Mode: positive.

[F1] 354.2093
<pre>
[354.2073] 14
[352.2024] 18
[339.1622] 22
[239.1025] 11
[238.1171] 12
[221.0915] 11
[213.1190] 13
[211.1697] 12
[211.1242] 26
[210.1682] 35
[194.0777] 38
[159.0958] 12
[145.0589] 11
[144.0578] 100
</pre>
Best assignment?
Not annotated. Observed at 212 s.

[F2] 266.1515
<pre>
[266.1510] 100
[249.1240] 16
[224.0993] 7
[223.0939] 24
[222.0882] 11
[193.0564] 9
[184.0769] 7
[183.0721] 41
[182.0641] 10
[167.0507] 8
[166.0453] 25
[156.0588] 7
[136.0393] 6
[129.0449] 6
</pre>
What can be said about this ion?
Precursor loses NH3 to 249.1240. Observed at 216 s.

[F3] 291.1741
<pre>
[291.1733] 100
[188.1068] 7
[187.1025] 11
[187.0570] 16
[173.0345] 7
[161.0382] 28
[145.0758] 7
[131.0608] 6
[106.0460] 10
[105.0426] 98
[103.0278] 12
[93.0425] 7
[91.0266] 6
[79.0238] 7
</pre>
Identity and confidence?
Tentative formulas, best first: C13H27N2O3S+ (56% of fragment height). Observed at 227 s.

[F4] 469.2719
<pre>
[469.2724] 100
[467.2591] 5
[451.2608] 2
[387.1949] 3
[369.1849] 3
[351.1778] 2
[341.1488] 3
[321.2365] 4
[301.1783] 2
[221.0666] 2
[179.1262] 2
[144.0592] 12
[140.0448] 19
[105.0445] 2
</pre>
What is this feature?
Precursor loses H2O to 451.2608. Low-mass fragments fit 140.0448 C5H6N3O2+, 105.0445 C6H5N2+. Observed at 237 s.

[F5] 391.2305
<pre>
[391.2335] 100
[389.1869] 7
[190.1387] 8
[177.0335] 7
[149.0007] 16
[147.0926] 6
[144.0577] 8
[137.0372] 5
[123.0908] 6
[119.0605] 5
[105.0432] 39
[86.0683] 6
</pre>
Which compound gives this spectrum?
Low-mass fragments fit 123.0908 C7H11N2+, 119.0605 C7H7N2+. Observed at 245 s.

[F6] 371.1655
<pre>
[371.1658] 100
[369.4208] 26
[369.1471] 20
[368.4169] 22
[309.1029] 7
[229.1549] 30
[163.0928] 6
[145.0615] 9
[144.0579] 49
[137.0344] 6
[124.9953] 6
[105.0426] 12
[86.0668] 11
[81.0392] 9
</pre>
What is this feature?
Not annotated. Observed at 250 s.

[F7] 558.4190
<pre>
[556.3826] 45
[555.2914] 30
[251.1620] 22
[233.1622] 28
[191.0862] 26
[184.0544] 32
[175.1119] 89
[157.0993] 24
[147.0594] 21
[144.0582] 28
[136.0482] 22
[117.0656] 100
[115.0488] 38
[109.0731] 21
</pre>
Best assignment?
Low-mass fragments fit 117.0656 C4H9N2O2+. Observed at 256 s.

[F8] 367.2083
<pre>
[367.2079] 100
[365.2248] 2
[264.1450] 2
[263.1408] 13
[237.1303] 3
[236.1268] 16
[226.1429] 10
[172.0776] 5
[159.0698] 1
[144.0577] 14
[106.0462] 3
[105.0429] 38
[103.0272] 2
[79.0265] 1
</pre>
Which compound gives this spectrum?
Tentative formulas, best first: C15H31N2O8+ (53% of fragment height). Observed at 260 s.

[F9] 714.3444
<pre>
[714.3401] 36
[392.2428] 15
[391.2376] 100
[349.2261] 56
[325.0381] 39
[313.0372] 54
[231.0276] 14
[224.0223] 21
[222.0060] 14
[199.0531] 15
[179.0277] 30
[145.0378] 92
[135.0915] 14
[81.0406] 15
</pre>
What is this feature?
Low-mass fragments fit 135.0915 C8H11N2+. Observed at 296 s.

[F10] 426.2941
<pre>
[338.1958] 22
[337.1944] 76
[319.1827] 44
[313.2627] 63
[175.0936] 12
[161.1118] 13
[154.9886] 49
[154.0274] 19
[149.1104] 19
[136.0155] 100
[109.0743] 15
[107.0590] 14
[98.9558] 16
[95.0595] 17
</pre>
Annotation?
Low-mass fragments fit 95.0595 C5H7N2+. Observed at 315 s.

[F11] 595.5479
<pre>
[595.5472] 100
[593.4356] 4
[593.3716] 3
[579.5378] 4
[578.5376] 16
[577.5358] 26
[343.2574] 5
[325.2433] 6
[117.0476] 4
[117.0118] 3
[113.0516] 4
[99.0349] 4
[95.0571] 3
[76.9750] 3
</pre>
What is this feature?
Precursor loses H2O to 577.5358. Observed at 379 s.

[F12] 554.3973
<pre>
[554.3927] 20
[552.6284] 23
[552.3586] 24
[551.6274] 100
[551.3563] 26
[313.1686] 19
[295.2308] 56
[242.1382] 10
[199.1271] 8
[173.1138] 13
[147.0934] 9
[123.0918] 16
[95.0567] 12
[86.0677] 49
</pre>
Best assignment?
Low-mass fragments fit 123.0918 C7H11N2+. Observed at 406 s.

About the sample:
Study organism: Several mushrooms species
Acquired on: impact HD
Study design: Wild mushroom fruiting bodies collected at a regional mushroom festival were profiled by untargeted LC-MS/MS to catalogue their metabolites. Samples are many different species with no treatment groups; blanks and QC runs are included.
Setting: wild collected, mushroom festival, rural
Material: mushroom fruiting body tissue
Extract: methanol
Study: Mount Pisgah Mushrooms 2019 Samples
Tags: Mushrooms, Mount Pisgah
